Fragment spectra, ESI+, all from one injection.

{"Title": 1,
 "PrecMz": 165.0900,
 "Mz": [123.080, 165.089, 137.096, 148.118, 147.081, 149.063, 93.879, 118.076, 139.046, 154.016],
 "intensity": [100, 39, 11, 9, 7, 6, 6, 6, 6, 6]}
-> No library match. No formula scored well. Precursor loses C2H2O to 123.080. Fragments with one fitting formula: 137.096 C9H13O+. RT = 72 s

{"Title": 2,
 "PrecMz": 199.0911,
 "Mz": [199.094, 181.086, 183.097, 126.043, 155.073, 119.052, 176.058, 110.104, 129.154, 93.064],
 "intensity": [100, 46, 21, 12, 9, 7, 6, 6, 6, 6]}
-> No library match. No formula scored well. RT = 82 s

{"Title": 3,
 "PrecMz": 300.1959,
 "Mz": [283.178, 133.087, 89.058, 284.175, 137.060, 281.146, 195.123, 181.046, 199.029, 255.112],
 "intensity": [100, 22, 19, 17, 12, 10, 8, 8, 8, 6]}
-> Best ion formula, uncertain: C19H26NO2+. Much of the strong signal is not assigned to this ion. RT = 95 s

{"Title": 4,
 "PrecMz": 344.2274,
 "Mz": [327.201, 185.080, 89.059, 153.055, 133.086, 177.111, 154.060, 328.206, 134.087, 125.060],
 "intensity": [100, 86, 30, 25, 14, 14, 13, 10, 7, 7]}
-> [M+NH4]+ of C14H30O8, probably heptaethylene glycol, OCCOCCOCCOCCOCCOCCOCCO. Likely class: Organooxygen compounds. RT = 120 s.
Candidates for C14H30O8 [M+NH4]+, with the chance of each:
heptaethylene glycol, OCCOCCOCCOCCOCCOCCOCCO, p=0.88
not listed, p=0.12

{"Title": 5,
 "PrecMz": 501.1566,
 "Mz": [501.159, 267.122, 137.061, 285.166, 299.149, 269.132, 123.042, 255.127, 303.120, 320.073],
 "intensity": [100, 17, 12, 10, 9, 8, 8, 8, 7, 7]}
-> Best ion formula, uncertain: C20H30NaO13+. This scan alone may not settle the call. RT = 100 s

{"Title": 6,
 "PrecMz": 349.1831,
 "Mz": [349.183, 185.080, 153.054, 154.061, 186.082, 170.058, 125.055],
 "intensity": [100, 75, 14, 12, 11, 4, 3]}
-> Likely heptaethylene glycol, OCCOCCOCCOCCOCCOCCOCCO or a close isomer (C14H30O8, [M+Na]+). This ion alone may not settle the call. RT = 118 s

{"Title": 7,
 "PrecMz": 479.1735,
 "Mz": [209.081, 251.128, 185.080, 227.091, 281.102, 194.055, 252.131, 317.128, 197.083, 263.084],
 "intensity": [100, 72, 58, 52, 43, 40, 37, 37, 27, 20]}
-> C20H31O13+; most likely C20H30O13 as [M+H]+. No structure assigned. This scan alone may not settle the call. RT = 110 s.
Candidates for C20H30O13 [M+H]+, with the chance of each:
Kelampayoside A, COc1cc(OC2OC(COC3OCC(O)(CO)C3O)C(O)C(O)C2O)cc(OC)c1OC, p=0.12
COc1cc(OC2OC(COC3OCC(O)C(O)C3O)C(O)C(O)C2O)cc(OC)c1OC, p=0.05
not listed, p=0.83

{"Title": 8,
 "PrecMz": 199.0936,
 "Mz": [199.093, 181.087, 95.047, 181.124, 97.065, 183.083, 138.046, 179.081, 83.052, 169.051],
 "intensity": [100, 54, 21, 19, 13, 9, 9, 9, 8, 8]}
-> Best ion formula, uncertain: C8H16NaO4+. This ion alone may not settle the call. RT = 69 s

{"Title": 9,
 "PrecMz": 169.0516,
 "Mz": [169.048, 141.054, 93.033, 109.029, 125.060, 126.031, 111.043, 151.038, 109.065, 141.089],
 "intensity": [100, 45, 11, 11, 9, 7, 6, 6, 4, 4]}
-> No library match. No formula scored well. Precursor loses C2H4O2 to 109.029. Fragments with one fitting formula: 93.033 C6H5O+. RT = 99 s

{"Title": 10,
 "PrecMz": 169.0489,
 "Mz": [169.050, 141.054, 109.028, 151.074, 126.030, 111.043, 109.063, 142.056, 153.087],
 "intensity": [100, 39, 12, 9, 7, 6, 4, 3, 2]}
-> C8H9O4+; most likely C8H8O4 as [M+H]+. No structure assigned. This scan alone may not settle the call. RT = 91 s.
Candidates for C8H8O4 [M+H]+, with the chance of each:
2,6-Dimethoxyquinone, COC1=CC(=O)C=C(OC)C1=O, p=0.09
2-acetyl-3,5-dihydroxy-4-methylcyclopenta-2,4-dien-1-one, CC(=O)C1=C(O)C(C)=C(O)C1=O, p=0.05
3-hydroxy-4-methoxy-6-oxocyclohexa-2,4-diene-1-carbaldehyde, COC1=CC(=O)C(C=O)C=C1O, p=0.04
2,5-dihydroxy-4-methoxybenzaldehyde, COc1cc(O)c(C=O)cc1O, p=0.03
not listed, p=0.79

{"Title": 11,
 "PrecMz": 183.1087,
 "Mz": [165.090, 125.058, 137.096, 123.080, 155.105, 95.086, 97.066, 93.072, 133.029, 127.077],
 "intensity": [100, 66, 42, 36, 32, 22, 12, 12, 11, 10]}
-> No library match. No formula scored well. RT = 72 s

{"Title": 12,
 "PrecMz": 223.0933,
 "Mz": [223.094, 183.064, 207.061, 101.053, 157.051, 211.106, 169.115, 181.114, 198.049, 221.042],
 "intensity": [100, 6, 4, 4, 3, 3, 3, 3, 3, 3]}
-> Best ion formula, uncertain: C10H16NaO4+. This scan alone may not settle the call. RT = 66 s

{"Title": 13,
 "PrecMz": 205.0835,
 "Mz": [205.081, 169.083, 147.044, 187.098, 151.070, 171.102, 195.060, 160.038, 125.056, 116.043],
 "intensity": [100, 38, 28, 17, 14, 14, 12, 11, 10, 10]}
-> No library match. No formula scored well. RT = 67 s

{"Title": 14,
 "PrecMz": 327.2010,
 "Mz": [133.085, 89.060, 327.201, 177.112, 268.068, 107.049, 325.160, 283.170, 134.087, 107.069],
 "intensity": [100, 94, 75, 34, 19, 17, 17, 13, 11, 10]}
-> Tentatively heptaethylene glycol, OCCOCCOCCOCCOCCOCCOCCO (C14H30O8, [M+H]+). Likely class: Organooxygen compounds. This scan alone may not settle the call. RT = 119 s.
Candidates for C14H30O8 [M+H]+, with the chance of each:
heptaethylene glycol, OCCOCCOCCOCCOCCOCCOCCO, p=0.54
not listed, p=0.46

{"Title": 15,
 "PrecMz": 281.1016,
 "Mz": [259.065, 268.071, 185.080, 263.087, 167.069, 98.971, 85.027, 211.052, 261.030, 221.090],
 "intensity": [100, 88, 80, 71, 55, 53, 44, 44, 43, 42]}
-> Best ion formula, uncertain: C14H17O6+. This scan alone may not settle the call. Much of the strong signal is not assigned to this ion. RT = 112 s

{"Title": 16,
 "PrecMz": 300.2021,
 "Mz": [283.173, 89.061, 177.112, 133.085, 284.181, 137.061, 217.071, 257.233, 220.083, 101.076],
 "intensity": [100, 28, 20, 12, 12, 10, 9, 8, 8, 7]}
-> Tentatively Hexaethylene glycol, OCCOCCOCCOCCOCCOCCO (C12H26O7, [M+NH4]+). This scan alone may not settle the call. RT = 85 s.
Candidates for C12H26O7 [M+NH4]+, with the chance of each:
Hexaethylene glycol, OCCOCCOCCOCCOCCOCCO, p=0.52
not listed, p=0.48

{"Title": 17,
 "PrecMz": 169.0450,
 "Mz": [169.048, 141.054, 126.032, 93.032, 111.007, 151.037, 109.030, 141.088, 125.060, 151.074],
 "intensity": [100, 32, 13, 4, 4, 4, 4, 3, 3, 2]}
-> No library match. No formula scored well. RT = 97 s

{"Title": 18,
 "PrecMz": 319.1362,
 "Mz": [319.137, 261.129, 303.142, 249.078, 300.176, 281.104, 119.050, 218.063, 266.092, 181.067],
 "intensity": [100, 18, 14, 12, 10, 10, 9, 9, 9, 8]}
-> Best ion formula, uncertain: C12H24NaO8+. This scan alone may not settle the call. RT = 106 s

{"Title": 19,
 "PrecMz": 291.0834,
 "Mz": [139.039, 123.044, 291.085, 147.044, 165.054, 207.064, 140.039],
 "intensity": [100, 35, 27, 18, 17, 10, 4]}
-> Best ion formula, uncertain: C13H16NaO6+. This scan alone may not settle the call. RT = 99 s

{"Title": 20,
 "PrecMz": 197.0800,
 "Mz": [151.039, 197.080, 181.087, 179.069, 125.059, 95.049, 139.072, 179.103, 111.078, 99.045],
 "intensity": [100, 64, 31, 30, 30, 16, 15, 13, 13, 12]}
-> C10H13O4+; most likely C10H12O4 as [M+H]+. No structure assigned. This scan alone may not settle the call. RT = 109 s

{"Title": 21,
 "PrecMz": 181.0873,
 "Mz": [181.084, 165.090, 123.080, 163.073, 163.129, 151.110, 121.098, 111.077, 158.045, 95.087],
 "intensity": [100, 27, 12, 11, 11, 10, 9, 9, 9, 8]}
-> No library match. No formula scored well. Precursor loses C3H2O3 to 95.087. RT = 102 s

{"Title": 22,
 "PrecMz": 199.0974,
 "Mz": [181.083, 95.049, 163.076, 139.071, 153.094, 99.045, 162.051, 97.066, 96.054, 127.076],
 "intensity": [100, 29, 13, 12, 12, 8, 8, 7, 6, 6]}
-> Ion formula C10H15O4+; adduct and structure open. This scan alone may not settle the call. RT = 105 s

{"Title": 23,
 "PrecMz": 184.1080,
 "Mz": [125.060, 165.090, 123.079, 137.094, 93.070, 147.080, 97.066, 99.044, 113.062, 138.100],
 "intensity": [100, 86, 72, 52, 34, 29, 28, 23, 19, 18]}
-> C8H14N3O2+; most likely C8H13N3O2 as [M+H]+. No structure assigned. RT = 71 s

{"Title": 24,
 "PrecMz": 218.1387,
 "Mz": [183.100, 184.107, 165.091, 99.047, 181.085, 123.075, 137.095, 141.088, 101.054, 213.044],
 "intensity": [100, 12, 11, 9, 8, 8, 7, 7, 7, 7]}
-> Ion formula C10H20NO4+; adduct and structure open. RT = 73 s

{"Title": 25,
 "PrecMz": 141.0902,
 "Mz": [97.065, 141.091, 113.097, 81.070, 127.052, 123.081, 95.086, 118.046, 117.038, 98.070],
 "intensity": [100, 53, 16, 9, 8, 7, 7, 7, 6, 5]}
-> Best ion formula, uncertain: C8H13O2+. This scan alone may not settle the call. RT = 59 s

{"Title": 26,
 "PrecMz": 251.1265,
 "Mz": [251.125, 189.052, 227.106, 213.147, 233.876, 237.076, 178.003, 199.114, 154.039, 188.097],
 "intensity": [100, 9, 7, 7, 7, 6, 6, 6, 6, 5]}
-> Best ion formula, uncertain: C12H20NaO4+. This scan alone may not settle the call. RT = 101 s

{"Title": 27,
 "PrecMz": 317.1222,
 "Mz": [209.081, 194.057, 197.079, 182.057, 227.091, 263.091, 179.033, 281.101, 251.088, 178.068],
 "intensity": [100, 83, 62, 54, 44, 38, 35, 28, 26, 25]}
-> Ion formula C14H21O8+; adduct and structure open. This scan alone may not settle the call. RT = 112 s

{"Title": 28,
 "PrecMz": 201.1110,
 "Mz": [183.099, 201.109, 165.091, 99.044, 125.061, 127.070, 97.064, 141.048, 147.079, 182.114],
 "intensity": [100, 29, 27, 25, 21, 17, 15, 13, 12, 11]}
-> Ion formula C10H17O4+; adduct and structure open. This scan alone may not settle the call. RT = 84 s

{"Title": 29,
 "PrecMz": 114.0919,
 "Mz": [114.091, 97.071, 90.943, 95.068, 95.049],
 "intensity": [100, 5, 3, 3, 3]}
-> Ion formula C6H12NO+; adduct and structure open. This scan alone may not settle the call. RT = 58 s

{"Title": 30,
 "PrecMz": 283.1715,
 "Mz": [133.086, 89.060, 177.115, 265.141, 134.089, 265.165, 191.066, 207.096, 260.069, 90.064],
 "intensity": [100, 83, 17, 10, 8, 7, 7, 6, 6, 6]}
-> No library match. No formula scored well. Fragments with one fitting formula: 89.060 C4H9O2+. RT = 93 s

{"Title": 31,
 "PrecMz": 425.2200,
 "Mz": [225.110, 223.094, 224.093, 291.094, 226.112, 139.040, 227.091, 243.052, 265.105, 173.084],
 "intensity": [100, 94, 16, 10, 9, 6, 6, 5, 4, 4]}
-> Best ion formula, uncertain: C23H29N4O4+. This scan alone may not settle the call. RT = 74 s

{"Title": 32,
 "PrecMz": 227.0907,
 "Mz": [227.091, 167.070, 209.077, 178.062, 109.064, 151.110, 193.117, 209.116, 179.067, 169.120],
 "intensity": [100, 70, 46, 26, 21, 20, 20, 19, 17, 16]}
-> Best ion formula, uncertain: C11H15O5+. RT = 116 s

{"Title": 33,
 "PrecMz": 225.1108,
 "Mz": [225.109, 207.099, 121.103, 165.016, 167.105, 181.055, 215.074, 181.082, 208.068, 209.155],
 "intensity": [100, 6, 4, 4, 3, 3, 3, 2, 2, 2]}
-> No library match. No formula scored well. Precursor loses H2O to 207.099. RT = 65 s

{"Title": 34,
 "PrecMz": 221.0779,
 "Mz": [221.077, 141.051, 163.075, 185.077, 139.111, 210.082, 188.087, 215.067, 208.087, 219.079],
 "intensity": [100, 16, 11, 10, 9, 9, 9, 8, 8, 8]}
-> Best ion formula, uncertain: C10H14NaO4+. This scan alone may not settle the call. RT = 97 s
